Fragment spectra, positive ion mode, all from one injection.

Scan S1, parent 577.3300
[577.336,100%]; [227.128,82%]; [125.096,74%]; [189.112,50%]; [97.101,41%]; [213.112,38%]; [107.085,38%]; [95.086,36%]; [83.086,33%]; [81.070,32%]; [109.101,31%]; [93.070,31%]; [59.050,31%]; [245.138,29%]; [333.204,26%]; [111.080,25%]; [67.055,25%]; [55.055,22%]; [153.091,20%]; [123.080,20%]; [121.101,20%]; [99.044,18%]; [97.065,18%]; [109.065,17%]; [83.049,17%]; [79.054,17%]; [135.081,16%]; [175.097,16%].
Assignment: Ion C30H50NaO9+, likely [M+Na]+ of C30H50O9; structure open. This ion alone may not settle the call. Retention 3.6 min.
Annotated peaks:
577.336 precursor
227.128 C12H19O4+
213.112 C11H17O4+
189.112 C9H17O4+
175.097 C8H15O4+
153.091 C9H13O2+
111.080 C7H11O+
109.101 C8H13+
109.065 C7H9O+
107.085 C8H11+
99.044 C5H7O2+
97.101 C7H13+
97.065 C6H9O+
95.086 C7H11+
93.070 C7H9+
83.086 C6H11+
83.049 C5H7O+
81.070 C6H9+
79.054 C6H7+
67.055 C5H7+
59.050 C3H7O+
55.055 C4H7+

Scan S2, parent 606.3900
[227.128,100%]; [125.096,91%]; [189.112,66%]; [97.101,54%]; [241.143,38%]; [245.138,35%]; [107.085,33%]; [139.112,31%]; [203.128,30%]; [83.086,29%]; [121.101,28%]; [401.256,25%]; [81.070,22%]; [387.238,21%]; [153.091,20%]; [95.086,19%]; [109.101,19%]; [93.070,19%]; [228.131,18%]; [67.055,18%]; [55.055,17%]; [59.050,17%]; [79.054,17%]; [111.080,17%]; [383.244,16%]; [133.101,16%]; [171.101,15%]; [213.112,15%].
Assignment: Tentative composition C30H56NO11+. Retention 3.7 min.
Annotated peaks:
401.256 C21H37O7+
387.238 C20H35O7+
383.244 C21H35O6+
245.138 C12H21O5+
241.143 C13H21O4+
227.128 C12H19O4+
213.112 C11H17O4+
203.128 C10H19O4+
189.112 C9H17O4+
171.101 C9H15O3+
153.091 C9H13O2+
139.112 C9H15O+
111.080 C7H11O+
109.101 C8H13+
107.085 C8H11+
97.101 C7H13+
95.086 C7H11+
93.070 C7H9+
83.086 C6H11+
81.070 C6H9+
79.054 C6H7+
67.055 C5H7+
59.050 C3H7O+
55.055 C4H7+

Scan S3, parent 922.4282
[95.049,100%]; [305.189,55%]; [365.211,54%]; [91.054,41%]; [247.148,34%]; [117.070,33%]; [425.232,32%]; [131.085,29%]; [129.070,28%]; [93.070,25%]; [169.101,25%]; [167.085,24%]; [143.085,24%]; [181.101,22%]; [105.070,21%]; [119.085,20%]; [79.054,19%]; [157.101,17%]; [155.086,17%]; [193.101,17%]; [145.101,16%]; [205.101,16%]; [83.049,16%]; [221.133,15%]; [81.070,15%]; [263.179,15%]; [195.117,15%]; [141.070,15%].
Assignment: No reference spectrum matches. Formula: undetermined. Low-mass fragments fit 157.101 C12H13+, 155.086 C12H11+, 145.101 C11H13+, 143.085 C11H11+, 141.070 C11H9+, 131.085 C10H11+, 129.070 C10H9+, 119.085 C9H11+, 117.070 C9H9+, 105.070 C8H9+, 93.070 C7H9+, 91.054 C7H7+, 81.070 C6H9+, 79.054 C6H7+. Possible markers: 91.054 (benzyl or tropylium). Retention 3.6 min.

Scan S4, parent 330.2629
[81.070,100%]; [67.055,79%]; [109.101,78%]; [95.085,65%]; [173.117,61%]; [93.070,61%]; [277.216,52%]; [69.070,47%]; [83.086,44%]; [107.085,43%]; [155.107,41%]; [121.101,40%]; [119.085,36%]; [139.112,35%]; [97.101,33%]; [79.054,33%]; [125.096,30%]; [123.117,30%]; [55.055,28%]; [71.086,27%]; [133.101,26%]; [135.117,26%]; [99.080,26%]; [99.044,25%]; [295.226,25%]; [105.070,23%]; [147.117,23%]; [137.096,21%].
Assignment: Ion C18H36NO4+, likely [M+NH4]+ of C18H32O4; structure open. This scan alone may not settle the call. Retention 3.7 min.
Annotated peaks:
295.226 C18H31O3+
277.216 C18H29O2+
173.117 C9H17O3+
155.107 C9H15O2+
147.117 C11H15+
139.112 C9H15O+
137.096 C9H13O+
135.117 C10H15+
123.117 C9H15+
119.085 C9H11+
109.101 C8H13+
107.085 C8H11+
105.070 C8H9+
99.080 C6H11O+
99.044 C5H7O2+
97.101 C7H13+
95.085 C7H11+
93.070 C7H9+
83.086 C6H11+
81.070 C6H9+
79.054 C6H7+
71.086 C5H11+
69.070 C5H9+
67.055 C5H7+
55.055 C4H7+

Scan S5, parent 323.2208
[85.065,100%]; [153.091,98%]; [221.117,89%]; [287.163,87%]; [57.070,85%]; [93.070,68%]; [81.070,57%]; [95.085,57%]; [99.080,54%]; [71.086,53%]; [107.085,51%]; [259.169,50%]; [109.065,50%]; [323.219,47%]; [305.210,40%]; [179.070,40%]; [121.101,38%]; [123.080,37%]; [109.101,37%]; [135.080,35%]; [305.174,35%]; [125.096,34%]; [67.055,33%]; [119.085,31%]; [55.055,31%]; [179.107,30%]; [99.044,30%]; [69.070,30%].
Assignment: Tentative composition C19H31O4+. Retention 3.6 min.
Annotated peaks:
323.219 precursor
305.210 C19H29O3+
259.169 C17H23O2+
221.117 C13H17O3+
179.107 C11H15O2+
179.070 C10H11O3+
153.091 C9H13O2+
119.085 C9H11+
109.101 C8H13+
109.065 C7H9O+
107.085 C8H11+
99.080 C6H11O+
99.044 C5H7O2+
95.085 C7H11+
93.070 C7H9+
85.065 C5H9O+
81.070 C6H9+
71.086 C5H11+
69.070 C5H9+
67.055 C5H7+
57.070 C4H9+
55.055 C4H7+

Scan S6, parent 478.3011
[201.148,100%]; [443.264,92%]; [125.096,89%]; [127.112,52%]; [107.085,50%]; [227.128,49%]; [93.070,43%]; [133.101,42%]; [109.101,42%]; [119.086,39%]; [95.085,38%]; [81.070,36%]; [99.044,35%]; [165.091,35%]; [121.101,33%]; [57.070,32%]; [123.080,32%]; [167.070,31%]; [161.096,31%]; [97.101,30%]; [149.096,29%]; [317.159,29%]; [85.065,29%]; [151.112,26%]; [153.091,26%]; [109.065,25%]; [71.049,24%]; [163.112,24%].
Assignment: Ion C23H44NO9+, likely [M+NH4]+ of C23H40O9; structure open. This scan alone may not settle the call. Retention 3.6 min.
Annotated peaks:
443.264 C23H39O8+
317.159 C15H25O7+
227.128 C12H19O4+
201.148 C11H21O3+
167.070 C9H11O3+
165.091 C10H13O2+
163.112 C11H15O+
161.096 C11H13O+
153.091 C9H13O2+
151.112 C10H15O+
127.112 C8H15O+
119.086 C9H11+
109.101 C8H13+
109.065 C7H9O+
107.085 C8H11+
99.044 C5H7O2+
97.101 C7H13+
95.085 C7H11+
93.070 C7H9+
85.065 C5H9O+
81.070 C6H9+
71.049 C4H7O+
57.070 C4H9+

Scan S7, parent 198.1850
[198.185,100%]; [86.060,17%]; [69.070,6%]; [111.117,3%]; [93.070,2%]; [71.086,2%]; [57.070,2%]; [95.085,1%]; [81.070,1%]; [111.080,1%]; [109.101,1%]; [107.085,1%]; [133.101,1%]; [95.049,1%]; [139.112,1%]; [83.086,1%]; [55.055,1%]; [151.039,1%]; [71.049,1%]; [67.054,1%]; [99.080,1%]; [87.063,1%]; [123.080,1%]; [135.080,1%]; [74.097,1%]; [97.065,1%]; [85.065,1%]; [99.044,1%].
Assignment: Ion C12H24NO+, likely [M+H]+ of C12H23NO; structure open. Retention 3.7 min.
Annotated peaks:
198.185 precursor
139.112 C9H15O+
111.117 C8H15+
111.080 C7H11O+
109.101 C8H13+
107.085 C8H11+
99.080 C6H11O+
97.065 C6H9O+
95.085 C7H11+
95.049 C6H7O+
93.070 C7H9+
86.060 C4H8NO+
83.086 C6H11+
81.070 C6H9+
74.097 C4H12N+
71.086 C5H11+
71.049 C4H7O+
69.070 C5H9+
67.054 C5H7+
57.070 C4H9+
55.055 C4H7+

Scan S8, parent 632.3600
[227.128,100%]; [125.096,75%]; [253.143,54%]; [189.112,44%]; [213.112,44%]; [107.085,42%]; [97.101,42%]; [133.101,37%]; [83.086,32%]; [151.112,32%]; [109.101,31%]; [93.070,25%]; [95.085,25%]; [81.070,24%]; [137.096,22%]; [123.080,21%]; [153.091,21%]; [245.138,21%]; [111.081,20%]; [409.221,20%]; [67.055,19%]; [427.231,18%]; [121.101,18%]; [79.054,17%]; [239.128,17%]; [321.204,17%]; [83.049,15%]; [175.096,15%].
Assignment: Tentative composition C29H55NNaO12+. This ion alone may not settle the call. Retention 3.7 min.
Annotated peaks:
427.231 C20H36NaO8+
409.221 C20H34NaO7+
239.128 C13H19O4+
227.128 C12H19O4+
213.112 C11H17O4+
189.112 C9H17O4+
175.096 C8H15O4+
153.091 C9H13O2+
151.112 C10H15O+
137.096 C9H13O+
111.081 C7H11O+
109.101 C8H13+
107.085 C8H11+
97.101 C7H13+
95.085 C7H11+
93.070 C7H9+
83.086 C6H11+
83.049 C5H7O+
81.070 C6H9+
79.054 C6H7+
67.055 C5H7+

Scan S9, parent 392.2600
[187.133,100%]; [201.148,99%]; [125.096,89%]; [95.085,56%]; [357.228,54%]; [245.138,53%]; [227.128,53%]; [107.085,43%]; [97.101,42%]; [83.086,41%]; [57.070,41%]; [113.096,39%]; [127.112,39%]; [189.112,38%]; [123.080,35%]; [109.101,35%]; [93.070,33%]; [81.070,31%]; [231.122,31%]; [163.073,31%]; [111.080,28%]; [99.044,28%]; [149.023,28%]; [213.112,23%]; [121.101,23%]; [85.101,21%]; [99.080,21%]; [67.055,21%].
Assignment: Tentative composition C19H38NO7+. Retention 3.6 min.
Annotated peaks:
357.228 C19H33O6+
245.138 C12H21O5+
231.122 C11H19O5+
213.112 C11H17O4+
201.148 C11H21O3+
189.112 C9H17O4+
187.133 C10H19O3+
149.023 C8H5O3+
127.112 C8H15O+
113.096 C7H13O+
111.080 C7H11O+
109.101 C8H13+
107.085 C8H11+
99.080 C6H11O+
99.044 C5H7O2+
97.101 C7H13+
95.085 C7H11+
93.070 C7H9+
85.101 C6H13+
83.086 C6H11+
81.070 C6H9+
67.055 C5H7+
57.070 C4H9+

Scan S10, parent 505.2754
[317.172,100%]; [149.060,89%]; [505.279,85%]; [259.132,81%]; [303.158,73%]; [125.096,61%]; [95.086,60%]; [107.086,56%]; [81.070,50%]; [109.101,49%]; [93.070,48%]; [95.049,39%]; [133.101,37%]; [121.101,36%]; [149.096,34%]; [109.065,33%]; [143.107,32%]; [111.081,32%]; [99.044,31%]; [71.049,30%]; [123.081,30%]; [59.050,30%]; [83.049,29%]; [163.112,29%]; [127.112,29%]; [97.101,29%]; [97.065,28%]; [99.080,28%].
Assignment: Ion C26H42NaO8+, likely [M+Na]+ of C26H42O8; structure open. This scan alone may not settle the call. Retention 3.6 min.
Annotated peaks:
505.279 precursor
163.112 C11H15O+
149.060 C9H9O2+
143.107 C8H15O2+
127.112 C8H15O+
111.081 C7H11O+
109.101 C8H13+
109.065 C7H9O+
107.086 C8H11+
99.080 C6H11O+
99.044 C5H7O2+
97.101 C7H13+
97.065 C6H9O+
95.086 C7H11+
95.049 C6H7O+
93.070 C7H9+
83.049 C5H7O+
81.070 C6H9+
71.049 C4H7O+
59.050 C3H7O+

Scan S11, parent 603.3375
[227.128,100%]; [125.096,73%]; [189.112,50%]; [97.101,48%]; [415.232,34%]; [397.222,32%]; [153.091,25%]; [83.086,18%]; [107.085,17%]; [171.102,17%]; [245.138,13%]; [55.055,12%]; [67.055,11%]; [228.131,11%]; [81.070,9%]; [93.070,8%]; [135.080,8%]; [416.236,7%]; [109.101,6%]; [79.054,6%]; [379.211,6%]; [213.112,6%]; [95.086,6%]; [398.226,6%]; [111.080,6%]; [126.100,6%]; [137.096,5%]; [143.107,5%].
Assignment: Tentative composition C30H51O12+. Retention 3.6 min.
Annotated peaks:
415.232 C21H35O8+
397.222 C21H33O7+
379.211 C21H31O6+
245.138 C12H21O5+
227.128 C12H19O4+
213.112 C11H17O4+
189.112 C9H17O4+
171.102 C9H15O3+
153.091 C9H13O2+
143.107 C8H15O2+
137.096 C9H13O+
111.080 C7H11O+
109.101 C8H13+
107.085 C8H11+
97.101 C7H13+
95.086 C7H11+
93.070 C7H9+
83.086 C6H11+
81.070 C6H9+
79.054 C6H7+
67.055 C5H7+
55.055 C4H7+

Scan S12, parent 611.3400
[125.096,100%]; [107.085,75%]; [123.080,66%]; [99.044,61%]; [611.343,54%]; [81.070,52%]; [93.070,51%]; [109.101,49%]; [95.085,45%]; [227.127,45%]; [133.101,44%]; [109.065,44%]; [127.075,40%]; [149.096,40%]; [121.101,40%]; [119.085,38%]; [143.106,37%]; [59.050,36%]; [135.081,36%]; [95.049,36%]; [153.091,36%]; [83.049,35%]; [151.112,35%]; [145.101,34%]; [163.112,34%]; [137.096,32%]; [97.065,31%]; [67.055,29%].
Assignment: Tentative composition C30H52NaO11+. Retention 3.7 min.
Annotated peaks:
611.343 precursor
163.112 C11H15O+
153.091 C9H13O2+
151.112 C10H15O+
145.101 C11H13+
143.106 C8H15O2+
137.096 C9H13O+
127.075 C7H11O2+
119.085 C9H11+
109.101 C8H13+
109.065 C7H9O+
107.085 C8H11+
99.044 C5H7O2+
97.065 C6H9O+
95.085 C7H11+
95.049 C6H7O+
93.070 C7H9+
83.049 C5H7O+
81.070 C6H9+
67.055 C5H7+
59.050 C3H7O+

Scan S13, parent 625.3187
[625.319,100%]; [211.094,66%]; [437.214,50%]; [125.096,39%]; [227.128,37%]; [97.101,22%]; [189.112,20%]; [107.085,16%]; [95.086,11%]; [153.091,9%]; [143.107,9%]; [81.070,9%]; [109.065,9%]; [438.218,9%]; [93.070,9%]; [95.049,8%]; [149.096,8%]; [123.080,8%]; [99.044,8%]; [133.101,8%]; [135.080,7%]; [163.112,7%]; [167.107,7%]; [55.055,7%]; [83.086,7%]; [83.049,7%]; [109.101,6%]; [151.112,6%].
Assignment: Tentative composition C30H50NaO12+. Retention 3.6 min.
Annotated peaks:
625.319 precursor
227.128 C12H19O4+
211.094 C9H16NaO4+
189.112 C9H17O4+
167.107 C10H15O2+
163.112 C11H15O+
153.091 C9H13O2+
151.112 C10H15O+
143.107 C8H15O2+
109.101 C8H13+
109.065 C7H9O+
107.085 C8H11+
99.044 C5H7O2+
97.101 C7H13+
95.086 C7H11+
95.049 C6H7O+
93.070 C7H9+
83.086 C6H11+
83.049 C5H7O+
81.070 C6H9+
55.055 C4H7+

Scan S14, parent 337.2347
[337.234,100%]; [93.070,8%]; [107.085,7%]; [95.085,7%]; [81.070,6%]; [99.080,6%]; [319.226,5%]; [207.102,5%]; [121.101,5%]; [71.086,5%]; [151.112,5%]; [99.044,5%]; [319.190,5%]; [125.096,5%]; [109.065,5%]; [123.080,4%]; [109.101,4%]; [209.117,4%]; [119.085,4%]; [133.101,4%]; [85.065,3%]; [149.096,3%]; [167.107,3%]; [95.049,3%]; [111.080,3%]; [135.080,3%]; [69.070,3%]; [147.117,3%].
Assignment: Tentative composition C20H33O4+. Retention 3.7 min.
Annotated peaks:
337.234 precursor
319.226 C20H31O3+
209.117 C12H17O3+
207.102 C12H15O3+
167.107 C10H15O2+
151.112 C10H15O+
147.117 C11H15+
119.085 C9H11+
111.080 C7H11O+
109.101 C8H13+
109.065 C7H9O+
107.085 C8H11+
99.080 C6H11O+
99.044 C5H7O2+
95.085 C7H11+
95.049 C6H7O+
93.070 C7H9+
85.065 C5H9O+
81.070 C6H9+
71.086 C5H11+
69.070 C5H9+

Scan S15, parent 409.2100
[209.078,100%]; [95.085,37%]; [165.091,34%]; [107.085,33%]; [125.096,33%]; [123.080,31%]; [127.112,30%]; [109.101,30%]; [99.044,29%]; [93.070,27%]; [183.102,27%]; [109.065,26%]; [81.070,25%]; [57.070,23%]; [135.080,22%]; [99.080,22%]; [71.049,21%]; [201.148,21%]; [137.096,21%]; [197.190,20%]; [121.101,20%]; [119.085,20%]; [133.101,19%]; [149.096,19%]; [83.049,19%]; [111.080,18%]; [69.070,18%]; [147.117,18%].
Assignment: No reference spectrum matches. Formula: undetermined. Low-mass fragments fit 147.117 C11H15+, 119.085 C9H11+, 109.101 C8H13+, 107.085 C8H11+, 95.085 C7H11+, 93.070 C7H9+, 81.070 C6H9+, 69.070 C5H9+, 57.070 C4H9+. Retention 3.7 min.

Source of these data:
Source: Homo sapiens
Acquired on: Q Exactive
Study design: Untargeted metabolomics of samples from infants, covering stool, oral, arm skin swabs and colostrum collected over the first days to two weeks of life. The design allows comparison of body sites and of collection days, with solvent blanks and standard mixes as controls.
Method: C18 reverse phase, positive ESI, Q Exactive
Time: day 3
Material: oral cavity swab
Extract: ethanol-water (9:1)
Accession: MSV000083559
